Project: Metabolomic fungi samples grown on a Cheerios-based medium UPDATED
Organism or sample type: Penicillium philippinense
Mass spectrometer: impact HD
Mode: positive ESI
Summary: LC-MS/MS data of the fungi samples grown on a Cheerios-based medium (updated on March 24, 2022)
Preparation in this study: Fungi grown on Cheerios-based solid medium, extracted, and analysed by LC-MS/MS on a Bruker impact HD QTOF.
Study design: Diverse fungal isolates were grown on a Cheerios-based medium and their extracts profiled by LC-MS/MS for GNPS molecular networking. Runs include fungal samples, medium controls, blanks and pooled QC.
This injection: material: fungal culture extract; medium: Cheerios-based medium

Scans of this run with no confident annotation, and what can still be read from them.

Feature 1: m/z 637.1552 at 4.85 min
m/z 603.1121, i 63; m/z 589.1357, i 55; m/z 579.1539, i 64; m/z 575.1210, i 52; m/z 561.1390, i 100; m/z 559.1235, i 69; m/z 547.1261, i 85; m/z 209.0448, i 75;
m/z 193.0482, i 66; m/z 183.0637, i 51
Ion formula probably C32H29O14+.

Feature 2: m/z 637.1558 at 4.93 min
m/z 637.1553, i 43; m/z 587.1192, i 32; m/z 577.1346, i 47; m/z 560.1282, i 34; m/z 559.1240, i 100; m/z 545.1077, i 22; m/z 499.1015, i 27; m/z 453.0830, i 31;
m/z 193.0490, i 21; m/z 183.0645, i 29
Ion C32H29O14+, likely [M+H]+ of C32H28O14; structure open.

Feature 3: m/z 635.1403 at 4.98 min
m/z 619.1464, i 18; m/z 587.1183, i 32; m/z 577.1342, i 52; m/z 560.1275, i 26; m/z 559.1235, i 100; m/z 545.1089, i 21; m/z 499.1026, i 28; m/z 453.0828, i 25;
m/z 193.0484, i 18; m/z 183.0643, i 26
Ion formula C32H27O14+; adduct and structure open. This scan alone may not settle the call.

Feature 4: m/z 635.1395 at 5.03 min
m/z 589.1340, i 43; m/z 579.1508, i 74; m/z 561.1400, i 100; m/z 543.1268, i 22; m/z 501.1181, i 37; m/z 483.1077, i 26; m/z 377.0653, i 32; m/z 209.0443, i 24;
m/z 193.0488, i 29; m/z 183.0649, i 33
Ion C32H27O14+, likely [M+H]+ of C32H26O14; structure open.

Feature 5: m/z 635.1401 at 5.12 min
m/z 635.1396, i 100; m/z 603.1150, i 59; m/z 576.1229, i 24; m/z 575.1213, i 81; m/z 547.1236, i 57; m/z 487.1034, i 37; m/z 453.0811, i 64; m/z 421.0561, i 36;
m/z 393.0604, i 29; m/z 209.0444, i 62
Ion C32H27O14+, likely [M+H]+ of C32H26O14; structure open.

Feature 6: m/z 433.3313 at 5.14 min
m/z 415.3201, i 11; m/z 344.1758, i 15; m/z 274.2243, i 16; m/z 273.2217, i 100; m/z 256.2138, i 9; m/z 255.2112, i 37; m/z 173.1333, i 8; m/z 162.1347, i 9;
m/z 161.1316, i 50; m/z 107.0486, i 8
Ion formula C27H45O4+; adduct and structure open. This scan alone may not settle the call.

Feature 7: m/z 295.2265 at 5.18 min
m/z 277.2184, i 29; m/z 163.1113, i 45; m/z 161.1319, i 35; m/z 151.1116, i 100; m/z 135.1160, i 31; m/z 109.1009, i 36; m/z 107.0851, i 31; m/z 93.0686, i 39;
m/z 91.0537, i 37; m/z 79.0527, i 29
Ion C18H31O3+, likely [M+H]+ of C18H30O3; structure open. Confidence 0.80.
Peaks:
- m/z 91.0537 C7H7+
- m/z 93.0686 C7H9+
- m/z 107.0851 C8H11+
- m/z 109.1009 C8H13+
- m/z 135.1160 C10H15+
- m/z 151.1116 C10H15O+
- m/z 161.1319 C12H17+
- m/z 163.1113 C11H15O+

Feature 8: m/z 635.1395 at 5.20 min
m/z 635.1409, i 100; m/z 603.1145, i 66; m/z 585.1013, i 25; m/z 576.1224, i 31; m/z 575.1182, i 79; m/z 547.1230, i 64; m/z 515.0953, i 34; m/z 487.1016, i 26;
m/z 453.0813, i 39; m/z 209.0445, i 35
Candidate ion formulas, none certain: C20H31N2O21+, score 0.26. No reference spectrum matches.

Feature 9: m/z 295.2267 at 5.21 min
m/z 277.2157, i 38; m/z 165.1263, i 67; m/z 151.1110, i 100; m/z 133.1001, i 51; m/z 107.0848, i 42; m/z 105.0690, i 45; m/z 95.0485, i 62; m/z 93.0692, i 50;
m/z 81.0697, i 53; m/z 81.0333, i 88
Likely the lipid FA 18:3;O (C18H30O3, [M+H]+). Confidence 0.70.
Peaks:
- m/z 81.0333 C5H5O+
- m/z 81.0697 C6H9+
- m/z 93.0692 C7H9+
- m/z 95.0485 C6H7O+
- m/z 105.0690 C8H9+
- m/z 107.0848 C8H11+
- m/z 133.1001 C10H13+
- m/z 151.1110 C10H15O+
- m/z 165.1263 C11H17O+
- m/z 277.2157 C18H29O2+ (loss of H2O)

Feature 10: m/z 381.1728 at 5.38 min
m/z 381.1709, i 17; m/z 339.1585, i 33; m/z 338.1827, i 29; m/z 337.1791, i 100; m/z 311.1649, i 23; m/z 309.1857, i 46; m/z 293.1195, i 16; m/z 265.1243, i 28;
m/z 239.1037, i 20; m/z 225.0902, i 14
Reads as calcium adduct ion (CaC16H34O5Cl+). Confidence 0.66.

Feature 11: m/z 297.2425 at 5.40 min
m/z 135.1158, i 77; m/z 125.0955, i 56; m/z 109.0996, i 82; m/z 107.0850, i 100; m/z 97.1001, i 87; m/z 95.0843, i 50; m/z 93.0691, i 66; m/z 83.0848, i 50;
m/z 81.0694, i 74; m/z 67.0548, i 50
Tentatively the lipid FA 18:2;O (C18H32O3, [M+H]+). Confidence 0.53.
Peaks:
- m/z 67.0548 C5H7+
- m/z 81.0694 C6H9+
- m/z 83.0848 C6H11+
- m/z 93.0691 C7H9+
- m/z 95.0843 C7H11+
- m/z 97.1001 C7H13+
- m/z 107.0850 C8H11+
- m/z 109.0996 C8H13+
- m/z 125.0955 C8H13O+
- m/z 135.1158 C10H15+

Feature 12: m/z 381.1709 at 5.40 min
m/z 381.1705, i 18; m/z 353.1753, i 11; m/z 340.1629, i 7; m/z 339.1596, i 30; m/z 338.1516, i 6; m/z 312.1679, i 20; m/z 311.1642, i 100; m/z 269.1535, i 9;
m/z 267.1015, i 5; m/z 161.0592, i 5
Ion formula probably C23H25O5+. This scan alone may not settle the call.

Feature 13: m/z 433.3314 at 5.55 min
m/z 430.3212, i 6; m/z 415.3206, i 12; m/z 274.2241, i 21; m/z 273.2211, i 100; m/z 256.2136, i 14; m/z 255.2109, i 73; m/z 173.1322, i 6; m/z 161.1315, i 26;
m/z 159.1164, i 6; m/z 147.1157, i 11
[M+H]+ of C27H44O4; a weak lead is Barbourgenin, CC1C2C(CC3C4CCC5CC(O)CCC5(C)C4CCC32C)OC12CCC(CO)CO2 or something close to it. Confidence 0.50.
Peaks:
- m/z 147.1157 C11H15+
- m/z 159.1164 C12H15+
- m/z 161.1315 C12H17+
- m/z 173.1322 C13H17+
- m/z 273.2211 C19H29O+
- m/z 415.3206 C27H43O3+ (loss of H2O)

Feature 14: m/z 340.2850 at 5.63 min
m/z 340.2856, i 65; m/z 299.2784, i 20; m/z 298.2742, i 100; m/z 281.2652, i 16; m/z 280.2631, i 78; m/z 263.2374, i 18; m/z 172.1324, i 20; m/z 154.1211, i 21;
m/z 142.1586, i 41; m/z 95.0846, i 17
Losses from the precursor: C2H4O2 to 280.2631. By mass alone: 172.1324 C9H18NO2+, 142.1586 C9H20N+, 95.0846 C7H11+. No confident formula. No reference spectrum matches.

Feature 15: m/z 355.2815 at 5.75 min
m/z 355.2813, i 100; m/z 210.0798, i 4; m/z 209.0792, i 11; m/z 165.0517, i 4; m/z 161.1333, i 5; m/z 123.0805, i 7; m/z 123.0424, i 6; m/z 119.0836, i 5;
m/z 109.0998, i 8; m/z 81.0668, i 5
By mass alone: 123.0805 C8H11O+, 109.0998 C8H13+. No confident formula. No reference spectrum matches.
